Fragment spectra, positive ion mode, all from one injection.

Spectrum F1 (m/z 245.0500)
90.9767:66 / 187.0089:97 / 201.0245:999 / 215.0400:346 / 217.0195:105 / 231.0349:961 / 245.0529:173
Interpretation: Precursor loses C2H4 to 217.0195, CH2O to 215.0400. Ranked ion formulas (unconfirmed): C12H15Cl2O+ 0.16; C10H14ClN2OS+ 0.15; C11H9N4OS+ 0.14. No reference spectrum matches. Elutes at 1445 s.

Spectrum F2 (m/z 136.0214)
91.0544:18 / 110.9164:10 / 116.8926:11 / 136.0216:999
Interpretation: Best ion formula, uncertain: C7H6NS+. Elutes at 1447 s.

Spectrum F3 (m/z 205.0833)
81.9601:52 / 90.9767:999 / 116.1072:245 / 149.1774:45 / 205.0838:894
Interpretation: Best ion formula, uncertain: C10H14NaO3+. Some main peaks are unassigned, so the spectrum may be mixed. Elutes at 1460 s.

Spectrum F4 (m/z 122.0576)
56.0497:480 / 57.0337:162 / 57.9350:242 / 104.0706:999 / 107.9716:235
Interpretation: Best ion formula, uncertain: C7H8NO+. Elutes at 1461 s.

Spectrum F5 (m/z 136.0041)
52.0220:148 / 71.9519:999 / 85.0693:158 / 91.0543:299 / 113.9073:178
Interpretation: Reads as inorganic or metal-containing ion. A better scan would help confirm this. Elutes at 1466 s.

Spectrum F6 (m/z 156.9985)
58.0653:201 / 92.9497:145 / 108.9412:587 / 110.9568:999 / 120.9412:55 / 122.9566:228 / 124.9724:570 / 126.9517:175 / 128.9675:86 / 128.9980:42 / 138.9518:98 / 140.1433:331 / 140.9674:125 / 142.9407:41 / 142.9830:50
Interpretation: Precursor loses CH4O to 124.9724, C2H6O to 110.9568. No confident formula. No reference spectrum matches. Elutes at 1468 s.

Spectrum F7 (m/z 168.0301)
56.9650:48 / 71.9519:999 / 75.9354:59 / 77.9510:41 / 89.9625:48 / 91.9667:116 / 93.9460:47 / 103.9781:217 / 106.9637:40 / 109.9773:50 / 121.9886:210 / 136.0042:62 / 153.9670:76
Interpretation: Reads as inorganic or metal-containing ion. Elutes at 1469 s.

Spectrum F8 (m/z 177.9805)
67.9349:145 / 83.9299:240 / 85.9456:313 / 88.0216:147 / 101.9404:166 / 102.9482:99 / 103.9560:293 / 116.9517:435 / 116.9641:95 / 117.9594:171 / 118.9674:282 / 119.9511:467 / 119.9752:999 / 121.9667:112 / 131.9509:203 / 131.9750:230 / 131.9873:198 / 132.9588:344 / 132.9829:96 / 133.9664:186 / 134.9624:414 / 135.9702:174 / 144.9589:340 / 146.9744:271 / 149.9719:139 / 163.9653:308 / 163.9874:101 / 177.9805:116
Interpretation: Reads as inorganic or metal-containing ion. Elutes at 1472 s.

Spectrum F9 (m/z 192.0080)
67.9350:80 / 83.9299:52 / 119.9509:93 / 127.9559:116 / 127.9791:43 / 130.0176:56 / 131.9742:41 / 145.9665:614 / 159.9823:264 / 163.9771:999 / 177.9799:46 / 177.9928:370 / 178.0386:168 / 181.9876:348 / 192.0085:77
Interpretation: Reads as inorganic or metal-containing ion. Elutes at 1477 s.

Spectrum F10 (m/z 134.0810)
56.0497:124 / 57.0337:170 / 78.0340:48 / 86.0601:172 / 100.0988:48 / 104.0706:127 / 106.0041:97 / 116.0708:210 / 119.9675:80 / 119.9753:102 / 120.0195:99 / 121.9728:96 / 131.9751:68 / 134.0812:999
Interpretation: Precursor loses H2O to 116.0708, CH2O to 104.0706. Ranked ion formulas (unconfirmed): C5H12NO3+ 0.92. Top candidate: [M+H]+ of C5H11NO3. If C5H12NO3+: main product ions: 116.0708 C5H10NO2+, 104.0706 C4H10NO2+, 86.0601 C4H8NO+, 57.0337 C3H5O+, 56.0497 C3H6N+. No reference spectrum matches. Elutes at 1489 s.

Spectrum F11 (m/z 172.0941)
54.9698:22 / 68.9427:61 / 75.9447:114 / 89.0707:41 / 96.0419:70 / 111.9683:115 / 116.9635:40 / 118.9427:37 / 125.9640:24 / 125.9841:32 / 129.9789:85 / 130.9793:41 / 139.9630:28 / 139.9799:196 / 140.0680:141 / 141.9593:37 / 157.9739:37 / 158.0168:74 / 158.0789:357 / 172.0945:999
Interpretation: Best ion formula, uncertain: C6H15NNaO3+. This ion alone may not settle the call. Elutes at 1490 s.

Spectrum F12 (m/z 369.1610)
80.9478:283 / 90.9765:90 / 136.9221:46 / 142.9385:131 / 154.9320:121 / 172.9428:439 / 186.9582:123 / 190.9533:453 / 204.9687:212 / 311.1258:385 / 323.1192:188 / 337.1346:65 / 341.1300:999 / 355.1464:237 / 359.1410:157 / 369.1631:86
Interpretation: Precursor loses C2H4 to 341.1300, C2H6O to 323.1192. No confident formula. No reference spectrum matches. Elutes at 1498 s.

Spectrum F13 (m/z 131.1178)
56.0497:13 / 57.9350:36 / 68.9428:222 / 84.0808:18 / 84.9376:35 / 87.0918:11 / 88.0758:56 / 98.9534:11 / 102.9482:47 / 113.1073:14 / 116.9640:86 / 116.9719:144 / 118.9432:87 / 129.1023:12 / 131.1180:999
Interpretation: Ion formula C6H15N2O+; adduct and structure open. Elutes at 1499 s.

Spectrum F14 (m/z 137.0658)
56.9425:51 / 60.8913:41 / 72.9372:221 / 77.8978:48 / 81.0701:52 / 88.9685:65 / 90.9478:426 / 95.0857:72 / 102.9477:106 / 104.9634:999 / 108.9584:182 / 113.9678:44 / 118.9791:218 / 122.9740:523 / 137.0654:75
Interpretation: Reads as inorganic or metal-containing ion. Elutes at 1505 s.

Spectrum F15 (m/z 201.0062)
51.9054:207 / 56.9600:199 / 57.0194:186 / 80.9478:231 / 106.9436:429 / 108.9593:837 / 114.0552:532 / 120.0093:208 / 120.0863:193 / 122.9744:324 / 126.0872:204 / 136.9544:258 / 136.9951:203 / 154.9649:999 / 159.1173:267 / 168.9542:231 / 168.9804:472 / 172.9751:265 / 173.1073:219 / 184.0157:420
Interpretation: Reads as inorganic or metal-containing ion. Elutes at 1509 s.

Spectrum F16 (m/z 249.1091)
118.0776:32 / 133.1009:22 [C10H13+] / 150.0675:65 [C9H10O2+•] / 161.0961:503 [C11H13O+ (loss of CH5NaO3)] / 176.1196:33 / 186.9931:43 / 189.1638:26 / 205.0043:24 / 220.9062:49 / 231.1737:80 / 235.0141:127 / 249.1095:999 [precursor]
Interpretation: [M+Na]+ of C12H18O4; best candidate, uncertain: 2-[2-(2-phenoxyethoxy)ethoxy]ethanol, OCCOCCOCCOc1ccccc1. This ion alone may not settle the call. Elutes at 1509 s.

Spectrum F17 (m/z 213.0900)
88.0758:356 / 89.9519:81 / 121.1014:90 / 196.0641:999 [C9H11ClN3+ (loss of NH3)] / 198.8517:78
Interpretation: Best ion formula, uncertain: C9H14ClN4+. Elutes at 1511 s.

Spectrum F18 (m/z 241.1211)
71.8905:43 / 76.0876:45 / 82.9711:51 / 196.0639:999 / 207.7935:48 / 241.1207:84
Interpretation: Precursor loses C2H7N to 196.0639. Ranked ion formulas (unconfirmed): C11H18ClN4+ 0.16. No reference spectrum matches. Elutes at 1512 s.

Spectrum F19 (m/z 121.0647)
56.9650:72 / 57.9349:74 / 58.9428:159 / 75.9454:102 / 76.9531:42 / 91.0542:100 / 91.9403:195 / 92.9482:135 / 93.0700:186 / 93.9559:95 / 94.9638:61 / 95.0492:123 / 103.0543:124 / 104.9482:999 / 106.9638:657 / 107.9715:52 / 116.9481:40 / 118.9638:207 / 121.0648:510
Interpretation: Best ion formula, uncertain: C8H9O+. Some main peaks are unassigned, so the spectrum may be mixed. Elutes at 1514 s.

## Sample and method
Mass spectrometer: Q Exactive HF
Extract: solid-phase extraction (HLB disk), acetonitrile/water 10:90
Material: river surface water
Setting: river, Luxembourg monitoring
Method: LC-HRMS Q Exactive HF, positive mode
Study: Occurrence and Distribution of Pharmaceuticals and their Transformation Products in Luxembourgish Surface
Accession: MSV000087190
